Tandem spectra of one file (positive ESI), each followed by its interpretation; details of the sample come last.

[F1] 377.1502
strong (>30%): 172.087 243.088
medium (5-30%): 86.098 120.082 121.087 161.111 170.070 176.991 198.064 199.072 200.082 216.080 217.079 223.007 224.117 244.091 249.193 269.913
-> [M+H]+ of C17H20N4O6; best candidate, uncertain: Riboflavin, Cc1cc2nc3c(=O)[nH]c(=O)nc-3n(CC(O)C(O)C(O)CO)c2cc1C. It comes off at 3.2 min.
Peaks: 224.117 = C14H14N3+ (loss of C3H7NO6); 216.080 = C16H10N+ (loss of CH11N3O6); 200.082 = C11H10N3O+ (loss of C6H11NO5); 199.072 = C8H11N2O4+ (loss of C9H10N2O2); 172.087 = C10H10N3+; 170.070 = C10H8N3+; 121.087 = C5H13O3+; 120.082 = C8H10N+; 86.098 = C5H12N+
Ranked candidates for C17H20N4O6 [M+H]+: Riboflavin, Cc1cc2nc3c(=O)[nH]c(=O)nc-3n(CC(O)C(O)C(O)CO)c2cc1C, p=64%; something else, p=36%

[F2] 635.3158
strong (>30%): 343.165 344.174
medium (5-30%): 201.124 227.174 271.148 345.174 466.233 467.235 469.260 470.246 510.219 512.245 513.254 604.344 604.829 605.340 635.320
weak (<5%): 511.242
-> Tentative composition C34H43N4O8+. It comes off at 4.2 min.
Peaks: 512.245 = C32H34NO5+ (loss of C2H9N3O3); 510.219 = C27H32N3O7+ (loss of C7H11NO); 227.174 = C12H23N2O2+; 201.124 = C9H17N2O3+

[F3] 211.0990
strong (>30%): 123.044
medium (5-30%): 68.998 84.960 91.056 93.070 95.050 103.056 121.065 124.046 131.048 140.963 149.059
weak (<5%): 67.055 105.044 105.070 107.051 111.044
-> [M+H]+ of C11H14O4; best candidate, uncertain: O=C(O)CCCCc1cc(O)cc(O)c1. It comes off at 3.6 min.
Peaks: 149.059 = C9H9O2+ (loss of C2H6O2); 131.048 = C9H7O+ (loss of C2H8O3); 123.044 = C7H7O2+ (loss of C4H8O2); 121.065 = C8H9O+ (loss of C3H6O3); 103.056 = C8H7+ (loss of C3H8O4); 95.050 = C6H7O+ (loss of C5H8O3); 93.070 = C7H9+ (loss of C4H6O4); 91.056 = C7H7+ (loss of C4H8O4); 68.998 = C3HO2+ (loss of C8H14O2)
Ranked candidates for C11H14O4 [M+H]+: O=C(O)CCCCc1cc(O)cc(O)c1, p=55%; 5-34DiHydroxyPhenylValeric acid, O=C(O)CCCCc1ccc(O)c(O)c1, p=6%; something else, p=39%

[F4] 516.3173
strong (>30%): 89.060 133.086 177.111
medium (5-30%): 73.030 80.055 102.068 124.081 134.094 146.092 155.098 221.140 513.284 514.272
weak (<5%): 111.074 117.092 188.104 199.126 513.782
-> Tentative composition C27H42N5O5+. This ion alone may not settle the call. It comes off at 4.1 min.
Peaks: 188.104 = C7H14N3O3+; 146.092 = C5H12N3O2+; 117.092 = C6H13O2+; 73.030 = C3H5O2+

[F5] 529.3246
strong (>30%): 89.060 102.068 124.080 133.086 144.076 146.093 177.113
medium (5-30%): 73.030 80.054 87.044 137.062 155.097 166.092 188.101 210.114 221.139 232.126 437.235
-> Tentative composition C28H46N2NaO6+. This ion alone may not settle the call. It comes off at 5.0 min.
Peaks: 210.114 = C11H16NO3+; 146.093 = C8H13NNa+; 87.044 = C4H7O2+; 73.030 = C3H5O2+

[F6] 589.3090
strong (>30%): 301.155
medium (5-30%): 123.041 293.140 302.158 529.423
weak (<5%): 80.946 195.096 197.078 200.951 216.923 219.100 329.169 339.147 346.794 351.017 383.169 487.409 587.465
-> Tentative composition C33H41N4O6+. This scan alone may not settle the call. It comes off at 9.7 min.
Peaks: 197.078 = C5H13N2O6+; 123.041 = C2H7N2O4+
Ranked candidates for C33H40N4O6 [M+H]+: CCC1=C(C)C(=Cc2[nH]c(Cc3[nH]c(C=C4NC(=O)C(CC)=C4C)c(C)c3CCC(=O)O)c(CCC(=O)O)c2C)NC1=O, p=16%; CCC1=C(C)C(=Cc2[nH]c(Cc3[nH]c(C=C4NC(=O)C(C)=C4CC)c(C)c3CCC(=O)O)c(CCC(=O)O)c2C)NC1=O, p=12%; CCC1=C(C)C(=O)N=C1Cc1[nH]c(Cc2[nH]c(CC3=NC(=O)C(C)=C3CC)c(C)c2CCC(=O)O)c(CCC(=O)O)c1C, p=4%; something else, p=68%

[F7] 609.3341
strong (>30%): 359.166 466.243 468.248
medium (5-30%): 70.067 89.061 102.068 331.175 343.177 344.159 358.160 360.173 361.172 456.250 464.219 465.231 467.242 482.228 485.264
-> Ion C33H45N4O7+, likely [M+H]+ of C33H44N4O7; structure open. Class: Tetrapyrroles and derivatives. This scan alone may not settle the call. It comes off at 4.2 min.
Peaks: 467.242 = C28H35O6+ (loss of C5H10N4O); 359.166 = C24H23O3+; 344.159 = C18H22N3O4+; 70.067 = C4H8N+
Ranked candidates for C33H44N4O7 [M+H]+: C=CC1=C(C)C(Cc2[nH]c(Cc3[nH]c(CC4NC(=O)C(C)C4CCO)c(C)c3CCC(=O)O)c(CCC(=O)O)c2C)NC1=O, p=13%; C=CC1=C(C)C(C(O)C2NC(=Cc3[nH]c(CC4NC(=O)C(C)C4CC)c(C)c3CCC(=O)O)C(CCC(=O)O)=C2C)NC1=O (in silico), p=3%; something else, p=84%

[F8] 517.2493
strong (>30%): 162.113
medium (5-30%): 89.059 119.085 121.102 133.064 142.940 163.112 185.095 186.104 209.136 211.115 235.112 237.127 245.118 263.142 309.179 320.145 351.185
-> Tentative composition C28H37O9+. This scan alone may not settle the call. Some main peaks are unassigned, so the spectrum may be mixed. It comes off at 5.2 min.

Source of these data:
Organism or sample type: Homo sapiens
Mass spectrometer: maXis
Sample: material: feces; clinical group: ulcerative colitis
Study: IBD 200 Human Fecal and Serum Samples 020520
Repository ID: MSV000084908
